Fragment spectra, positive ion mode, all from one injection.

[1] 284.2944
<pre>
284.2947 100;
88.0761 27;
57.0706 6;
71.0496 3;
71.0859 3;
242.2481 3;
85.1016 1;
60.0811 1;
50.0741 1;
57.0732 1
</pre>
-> Ion C18H38NO+, likely [M+H]+ of C18H37NO; structure open. Elutes at 377 s.
Fragment ions: m/z 57.0706 C4H9+; m/z 60.0811 C3H10N+; m/z 71.0496 C4H7O+; m/z 71.0859 C5H11+; m/z 85.1016 C6H13+; m/z 88.0761 C4H10NO+; m/z 242.2481 C15H32NO+ (C3H6 lost); m/z 284.2947 C18H38NO+ precursor
Ranked candidates for C18H37NO [M+H]+: 2-methyl-N-tetradecylpropanamide, CCCCCCCCCCCCCCNC(=O)C(C)C: 0.13; 4-tetradecylmorpholine, CCCCCCCCCCCCCCN1CCOCC1: 0.11; N-tetradecylbutanamide, CCCCCCCCCCCCCCNC(=O)CCC: 0.04; not listed: 0.72

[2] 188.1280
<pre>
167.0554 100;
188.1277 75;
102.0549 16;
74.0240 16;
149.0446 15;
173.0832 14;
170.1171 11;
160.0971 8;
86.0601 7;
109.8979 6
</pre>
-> Ion C9H18NO3+, likely [M+H]+ of C9H17NO3; structure open. Elutes at 35 s.

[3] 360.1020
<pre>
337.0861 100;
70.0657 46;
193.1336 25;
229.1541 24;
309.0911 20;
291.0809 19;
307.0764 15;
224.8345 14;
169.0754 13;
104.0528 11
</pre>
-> Fragments with one fitting formula: 70.0657 C4H8N+. No formula scored well. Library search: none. Elutes at 140 s.

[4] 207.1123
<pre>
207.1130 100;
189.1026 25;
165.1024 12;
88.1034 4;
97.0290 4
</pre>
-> Ion formula probably C11H15N2O2+. May be an in-source fragment. Elutes at 154 s.
Fragment ions: m/z 97.0290 C5H5O2+; m/z 165.1024 C9H13N2O+ (C2H2O lost); m/z 189.1026 C11H13N2O+ (H2O lost); m/z 207.1130 C11H15N2O2+ precursor

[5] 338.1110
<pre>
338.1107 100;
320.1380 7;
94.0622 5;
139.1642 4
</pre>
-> Composition C16H17N3NaO4+; not identified further. Another ion of the same compound would help confirm this. Elutes at 146 s.

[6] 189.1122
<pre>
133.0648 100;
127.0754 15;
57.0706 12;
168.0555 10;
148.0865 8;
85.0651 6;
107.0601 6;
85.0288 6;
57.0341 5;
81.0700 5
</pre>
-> Composition C9H17O4+; not identified further. Elutes at 360 s.

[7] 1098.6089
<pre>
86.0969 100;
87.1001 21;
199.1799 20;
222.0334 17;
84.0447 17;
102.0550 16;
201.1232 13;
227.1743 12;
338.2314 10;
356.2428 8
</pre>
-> Fragments with one fitting formula: 102.0550 C4H8NO2+, 86.0969 C5H12N+, 84.0447 C4H6NO+. No formula scored well. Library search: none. Elutes at 371 s.

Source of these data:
Sample origin: Bacillus subtilis
Instrument: Q Exactive HF
Preparation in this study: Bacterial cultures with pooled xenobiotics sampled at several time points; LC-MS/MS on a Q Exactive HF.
Treatment: control (no xenobiotics)
Time: time point 5
Method: Q Exactive HF
Dataset: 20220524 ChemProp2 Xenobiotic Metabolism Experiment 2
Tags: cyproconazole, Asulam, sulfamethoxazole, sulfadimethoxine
